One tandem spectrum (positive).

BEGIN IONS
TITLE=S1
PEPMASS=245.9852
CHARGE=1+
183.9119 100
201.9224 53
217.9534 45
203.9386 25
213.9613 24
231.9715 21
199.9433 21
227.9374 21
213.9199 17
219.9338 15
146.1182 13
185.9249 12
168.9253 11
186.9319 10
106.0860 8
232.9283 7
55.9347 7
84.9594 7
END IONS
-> Reads as inorganic or metal-containing ion. Retention time: 3.5 min.

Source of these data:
Organism: Mus musculus
Acquired on: Q Exactive HF
Material: pancreatic islets
Data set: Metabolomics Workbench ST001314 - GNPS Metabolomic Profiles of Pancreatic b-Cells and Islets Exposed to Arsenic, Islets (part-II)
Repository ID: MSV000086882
